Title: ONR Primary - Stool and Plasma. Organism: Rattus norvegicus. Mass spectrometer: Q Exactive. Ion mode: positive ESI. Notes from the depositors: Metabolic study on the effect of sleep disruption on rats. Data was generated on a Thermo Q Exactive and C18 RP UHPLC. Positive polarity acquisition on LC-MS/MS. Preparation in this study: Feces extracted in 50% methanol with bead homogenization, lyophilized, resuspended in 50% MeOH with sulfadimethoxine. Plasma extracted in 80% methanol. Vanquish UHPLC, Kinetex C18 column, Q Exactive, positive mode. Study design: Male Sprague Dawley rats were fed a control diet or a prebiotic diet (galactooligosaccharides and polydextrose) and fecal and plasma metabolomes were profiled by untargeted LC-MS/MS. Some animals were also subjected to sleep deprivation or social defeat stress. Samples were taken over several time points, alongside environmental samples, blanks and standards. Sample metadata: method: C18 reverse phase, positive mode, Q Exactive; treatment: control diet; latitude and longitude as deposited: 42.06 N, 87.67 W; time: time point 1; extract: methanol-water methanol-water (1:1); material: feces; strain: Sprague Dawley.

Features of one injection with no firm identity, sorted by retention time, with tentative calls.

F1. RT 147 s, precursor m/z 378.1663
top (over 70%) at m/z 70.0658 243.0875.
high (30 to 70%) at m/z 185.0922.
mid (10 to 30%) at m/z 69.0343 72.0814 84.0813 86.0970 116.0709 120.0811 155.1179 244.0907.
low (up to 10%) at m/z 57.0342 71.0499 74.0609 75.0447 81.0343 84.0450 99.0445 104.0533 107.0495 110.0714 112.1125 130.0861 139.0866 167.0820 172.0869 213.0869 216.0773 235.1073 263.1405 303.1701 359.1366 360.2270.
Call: Ion formula probably C18H24N3O6+.
Structure candidates for C18H23N3O6 [M+H]+, most likely first: 0.30 Asp-Phe-Pro, NC(CC(=O)O)C(=O)NC(Cc1ccccc1)C(=O)N1CCCC1C(=O)O | 0.70 other
Assigned peaks: 303.1701 C17H23N2O3+ | 263.1405 C14H19N2O3+ | 243.0875 C11H15O6+ | 235.1073 C12H15N2O3+ | 216.0773 C11H10N3O2+ | 213.0869 C9H13N2O4+ | 185.0922 C8H13N2O3+ | 172.0869 C10H10N3+ | 167.0820 C8H11N2O2+ | 155.1179 C8H15N2O+ | 139.0866 C7H11N2O+ | 130.0861 C6H12NO2+ | 120.0811 C8H10N+ | 116.0709 C5H10NO2+ | 112.1125 C7H14N+ | 110.0714 C5H8N3+ | 107.0495 C7H7O+ | 99.0445 C5H7O2+ | 86.0970 C5H12N+ | 84.0813 C5H10N+ | 84.0450 C4H6NO+ | 81.0343 C5H5O+ | 75.0447 C3H7O2+ | 74.0609 C3H8NO+ | 72.0814 C4H10N+ | 71.0499 C4H7O+ | 70.0658 C4H8N+ | 69.0343 C4H5O+ | 57.0342 C3H5O+

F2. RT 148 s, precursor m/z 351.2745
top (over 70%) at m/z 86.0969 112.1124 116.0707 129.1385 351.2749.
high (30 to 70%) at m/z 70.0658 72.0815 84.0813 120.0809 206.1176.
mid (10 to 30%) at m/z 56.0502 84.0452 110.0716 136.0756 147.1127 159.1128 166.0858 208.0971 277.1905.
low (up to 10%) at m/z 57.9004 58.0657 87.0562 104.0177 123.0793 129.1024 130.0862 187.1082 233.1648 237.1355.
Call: Ion formula probably C19H35N4O2+. This scan alone may not settle the call.
Structure candidates for C19H34N4O2 [M+H]+, most likely first: 0.29 NCCCNCCCCNCCCNC(=O)CCc1ccc(O)cc1 | 0.04 NCCCNCCCCNCCCNC(=O)CCc1ccccc1O | 0.03 NCCCNCCCCNCCCNC(=O)CCc1cccc(O)c1 | 0.64 other
Assigned peaks: 351.2749 C19H35N4O2+ precursor | 277.1905 C16H25N2O2+ | 237.1355 C11H17N4O2+ | 233.1648 C14H21N2O+ | 206.1176 C12H16NO2+ | 166.0858 C9H12NO2+ | 159.1128 C7H15N2O2+ | 147.1127 C6H15N2O2+ | 136.0756 C8H10NO+ | 130.0862 C6H12NO2+ | 129.1385 C7H17N2+ | 129.1024 C6H13N2O+ | 120.0809 C8H10N+ | 116.0707 C5H10NO2+ | 112.1124 C7H14N+ | 110.0716 C5H8N3+ | 87.0562 C3H7N2O+ | 86.0969 C5H12N+ | 84.0813 C5H10N+ | 84.0452 C4H6NO+ | 72.0815 C4H10N+ | 70.0658 C4H8N+ | 58.0657 C3H8N+ | 56.0502 C3H6N+

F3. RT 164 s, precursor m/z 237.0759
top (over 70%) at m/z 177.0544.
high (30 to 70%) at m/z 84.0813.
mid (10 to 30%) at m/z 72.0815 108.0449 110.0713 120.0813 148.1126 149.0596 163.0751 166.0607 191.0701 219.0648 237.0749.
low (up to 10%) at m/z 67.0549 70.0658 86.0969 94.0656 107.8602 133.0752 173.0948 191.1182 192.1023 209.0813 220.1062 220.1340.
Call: Mass differences fit H2O to 219.0648, CH2O2 to 191.0701, C2H4O2 to 177.0544, C2H2O3 to 163.0751. By mass alone: 110.0713 C5H8N3+, 108.0449 C6H6NO+, 94.0656 C6H8N+, 86.0969 C5H12N+, 84.0813 C5H10N+, 72.0815 C4H10N+, 70.0658 C4H8N+, 67.0549 C5H7+. Possible markers: 84.0813 (lysine or pipecolate immonium).

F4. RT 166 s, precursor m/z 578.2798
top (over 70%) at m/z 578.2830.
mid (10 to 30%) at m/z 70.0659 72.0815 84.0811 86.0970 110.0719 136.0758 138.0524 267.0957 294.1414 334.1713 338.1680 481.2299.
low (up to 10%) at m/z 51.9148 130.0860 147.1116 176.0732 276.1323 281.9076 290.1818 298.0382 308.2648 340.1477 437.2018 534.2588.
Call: Likely formula C25H41N5O9 ([M+Na]+, ion C25H41N5NaO9+).
Assigned peaks: 578.2830 C25H41N5NaO9+ precursor | 308.2648 C13H34N5O3+ | 294.1414 C9H20N5O6+ | 276.1323 C12H19N3NaO3+ | 267.0957 C10H16N2NaO5+ | 138.0524 C5H9NNaO2+ | 136.0758 C8H10NO+ | 130.0860 C6H12NO2+ | 110.0719 C5H8N3+ | 86.0970 C5H12N+ | 84.0811 C5H10N+ | 72.0815 C4H10N+ | 70.0659 C4H8N+

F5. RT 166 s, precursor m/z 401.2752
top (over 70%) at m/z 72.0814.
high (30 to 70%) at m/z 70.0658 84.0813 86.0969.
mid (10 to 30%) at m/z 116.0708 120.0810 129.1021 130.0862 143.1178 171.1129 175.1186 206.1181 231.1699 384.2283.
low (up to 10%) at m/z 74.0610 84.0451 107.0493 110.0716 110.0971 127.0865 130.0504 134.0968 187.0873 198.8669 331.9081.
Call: Tentatively CCC(C)C(NC(=O)C(NC(=O)C(C)NC(=O)C(N)C(C)C)C(C)C)C(=O)O or a related isomer (C19H36N4O5, [M+H]+).
Assigned peaks: 231.1699 C11H23N2O3+ | 206.1181 C12H16NO2+ | 187.0873 C11H11N2O+ | 175.1186 C6H15N4O2+ | 171.1129 C8H15N2O2+ | 143.1178 C7H15N2O+ | 134.0968 C9H12N+ | 130.0862 C6H12NO2+ | 130.0504 C5H8NO3+ | 129.1021 C6H13N2O+ | 127.0865 C6H11N2O+ | 120.0810 C8H10N+ | 116.0708 C5H10NO2+ | 110.0971 C7H12N+ | 110.0716 C5H8N3+ | 107.0493 C7H7O+ | 86.0969 C5H12N+ | 84.0813 C5H10N+ | 84.0451 C4H6NO+ | 74.0610 C3H8NO+ | 72.0814 C4H10N+ | 70.0658 C4H8N+

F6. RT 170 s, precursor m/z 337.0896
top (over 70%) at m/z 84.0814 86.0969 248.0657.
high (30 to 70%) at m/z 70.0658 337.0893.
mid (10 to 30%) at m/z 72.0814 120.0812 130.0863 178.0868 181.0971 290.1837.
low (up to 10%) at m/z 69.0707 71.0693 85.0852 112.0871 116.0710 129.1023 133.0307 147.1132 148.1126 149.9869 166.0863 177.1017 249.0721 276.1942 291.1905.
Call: By mass alone: 147.1132 C6H15N2O2+, 130.0863 C6H12NO2+, 120.0812 C8H10N+, 116.0710 C5H10NO2+, 112.0871 C5H10N3+, 86.0969 C5H12N+, 84.0814 C5H10N+, 72.0814 C4H10N+, 70.0658 C4H8N+, 69.0707 C5H9+. Possible markers: 120.0812 (phenylalanine immonium), 86.0969 (leucine or isoleucine immonium), 84.0814 (lysine or pipecolate immonium).

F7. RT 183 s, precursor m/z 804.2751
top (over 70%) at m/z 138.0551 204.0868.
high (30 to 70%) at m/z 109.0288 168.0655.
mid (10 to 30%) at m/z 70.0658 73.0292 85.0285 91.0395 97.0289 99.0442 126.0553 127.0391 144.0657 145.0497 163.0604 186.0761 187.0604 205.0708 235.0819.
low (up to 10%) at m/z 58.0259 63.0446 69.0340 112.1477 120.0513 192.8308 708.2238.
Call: By mass alone: 144.0657 C6H10NO3+, 138.0551 C7H8NO2+, 127.0391 C6H7O3+, 126.0553 C6H8NO2+, 109.0288 C6H5O2+, 99.0442 C5H7O2+, 97.0289 C5H5O2+, 91.0395 C3H7O3+, 85.0285 C4H5O2+, 73.0292 C3H5O2+, 70.0658 C4H8N+, 69.0340 C4H5O+, 63.0446 C2H7O2+.

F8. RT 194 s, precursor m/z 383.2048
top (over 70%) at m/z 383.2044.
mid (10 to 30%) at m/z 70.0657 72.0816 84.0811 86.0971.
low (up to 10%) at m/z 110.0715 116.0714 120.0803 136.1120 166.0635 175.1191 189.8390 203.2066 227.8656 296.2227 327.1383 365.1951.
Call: Mass differences fit H2O to 365.1951. By mass alone: 136.1120 C9H14N+, 120.0803 C8H10N+, 116.0714 C5H10NO2+, 110.0715 C5H8N3+, 86.0971 C5H12N+, 84.0811 C5H10N+, 72.0816 C4H10N+, 70.0657 C4H8N+. Possible markers: 120.0803 (phenylalanine immonium), 110.0715 (histidine immonium), 86.0971 (leucine or isoleucine immonium). Ranked ion formulas (unconfirmed): C14H32N4O6P+ 0.34.

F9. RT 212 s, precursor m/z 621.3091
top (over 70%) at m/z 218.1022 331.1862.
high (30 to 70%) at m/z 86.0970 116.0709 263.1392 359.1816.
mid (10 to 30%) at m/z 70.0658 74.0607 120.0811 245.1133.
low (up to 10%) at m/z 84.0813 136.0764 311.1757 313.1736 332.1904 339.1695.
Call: Likely formula C30H44N4O10 ([M+H]+, ion C30H45N4O10+).
Assigned peaks: 359.1816 C16H27N2O7+ | 339.1695 C20H23N2O3+ | 331.1862 C15H27N2O6+ | 311.1757 C19H23N2O2+ | 263.1392 C14H19N2O3+ | 245.1133 C10H17N2O5+ | 218.1022 C9H16NO5+ | 136.0764 C8H10NO+ | 120.0811 C8H10N+ | 116.0709 C5H10NO2+ | 86.0970 C5H12N+ | 84.0813 C5H10N+ | 74.0607 C3H8NO+ | 70.0658 C4H8N+

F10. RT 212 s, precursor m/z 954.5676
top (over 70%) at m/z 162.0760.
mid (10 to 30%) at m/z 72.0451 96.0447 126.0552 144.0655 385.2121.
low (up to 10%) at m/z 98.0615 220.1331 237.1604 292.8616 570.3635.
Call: By mass alone: 144.0655 C6H10NO3+, 126.0552 C6H8NO2+, 96.0447 C5H6NO+, 72.0451 C3H6NO+.

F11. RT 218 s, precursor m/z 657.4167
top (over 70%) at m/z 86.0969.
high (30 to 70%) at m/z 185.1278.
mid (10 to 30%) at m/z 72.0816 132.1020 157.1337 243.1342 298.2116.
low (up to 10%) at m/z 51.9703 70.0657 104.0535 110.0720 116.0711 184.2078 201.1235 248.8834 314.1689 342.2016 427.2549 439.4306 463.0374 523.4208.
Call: By mass alone: 157.1337 C8H17N2O+, 132.1020 C6H14NO2+, 116.0711 C5H10NO2+, 86.0969 C5H12N+, 72.0816 C4H10N+, 70.0657 C4H8N+. Possible markers: 86.0969 (leucine or isoleucine immonium).

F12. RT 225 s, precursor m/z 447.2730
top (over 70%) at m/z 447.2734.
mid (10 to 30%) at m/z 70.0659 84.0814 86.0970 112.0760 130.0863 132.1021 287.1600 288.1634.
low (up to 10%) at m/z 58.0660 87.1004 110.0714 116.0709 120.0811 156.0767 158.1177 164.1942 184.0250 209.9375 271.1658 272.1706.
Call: By mass alone: 156.0767 C6H10N3O2+, 132.1021 C6H14NO2+, 120.0811 C8H10N+, 116.0709 C5H10NO2+, 112.0760 C6H10NO+, 110.0714 C5H8N3+, 86.0970 C5H12N+, 84.0814 C5H10N+, 70.0659 C4H8N+. Possible markers: 120.0811 (phenylalanine immonium), 110.0714 (histidine immonium), 86.0970 (leucine or isoleucine immonium).

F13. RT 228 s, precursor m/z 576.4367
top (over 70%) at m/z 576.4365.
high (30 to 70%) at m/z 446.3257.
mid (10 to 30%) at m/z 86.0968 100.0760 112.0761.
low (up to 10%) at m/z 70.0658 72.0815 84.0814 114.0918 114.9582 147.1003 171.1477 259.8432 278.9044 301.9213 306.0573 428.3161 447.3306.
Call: By mass alone: 114.0918 C6H12NO+, 112.0761 C6H10NO+, 100.0760 C5H10NO+, 86.0968 C5H12N+, 84.0814 C5H10N+, 72.0815 C4H10N+, 70.0658 C4H8N+. Possible markers: 86.0968 (leucine or isoleucine immonium), 70.0658 (proline immonium). Ranked ion formulas (unconfirmed): C33H58N3O5+ 0.43.

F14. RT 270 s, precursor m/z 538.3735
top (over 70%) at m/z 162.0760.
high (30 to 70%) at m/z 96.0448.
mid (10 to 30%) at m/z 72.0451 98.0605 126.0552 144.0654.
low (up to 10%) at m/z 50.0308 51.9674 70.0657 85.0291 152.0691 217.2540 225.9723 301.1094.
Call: Ion formula probably C30H52NO7+. Likely class: Steroids and steroid derivatives.
Assigned peaks: 162.0760 C6H12NO4+ | 144.0654 C6H10NO3+ | 126.0552 C6H8NO2+ | 98.0605 C5H8NO+ | 96.0448 C5H6NO+ | 85.0291 C4H5O2+ | 72.0451 C3H6NO+ | 70.0657 C4H8N+

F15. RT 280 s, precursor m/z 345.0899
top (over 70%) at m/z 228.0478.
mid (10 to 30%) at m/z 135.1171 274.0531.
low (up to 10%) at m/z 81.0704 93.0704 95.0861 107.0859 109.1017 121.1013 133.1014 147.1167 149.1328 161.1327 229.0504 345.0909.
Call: Likely formula C17H16N2O4S ([M+H]+, ion C17H17N2O4S+).
Assigned peaks: 345.0909 C17H17N2O4S+ precursor | 274.0531 C14H12NO3S+ | 228.0478 C13H10NOS+ | 133.1014 C10H13+ | 121.1013 C9H13+ | 107.0859 C8H11+ | 95.0861 C7H11+ | 93.0704 C7H9+ | 81.0704 C6H9+

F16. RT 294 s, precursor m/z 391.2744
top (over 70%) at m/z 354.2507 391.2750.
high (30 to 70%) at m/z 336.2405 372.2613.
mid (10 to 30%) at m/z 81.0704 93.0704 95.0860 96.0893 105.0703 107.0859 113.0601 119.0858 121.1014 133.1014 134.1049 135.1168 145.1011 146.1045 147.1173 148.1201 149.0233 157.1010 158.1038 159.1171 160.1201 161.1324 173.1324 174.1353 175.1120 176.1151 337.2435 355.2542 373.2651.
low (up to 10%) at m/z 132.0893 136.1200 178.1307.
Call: By mass alone: 173.1324 C13H17+, 161.1324 C12H17+, 159.1171 C12H15+, 157.1010 C12H13+, 147.1173 C11H15+, 145.1011 C11H13+, 135.1168 C10H15+, 133.1014 C10H13+, 121.1014 C9H13+, 119.0858 C9H11+, 113.0601 C6H9O2+, 107.0859 C8H11+, 105.0703 C8H9+, 95.0860 C7H11+, 93.0704 C7H9+, 81.0704 C6H9+.
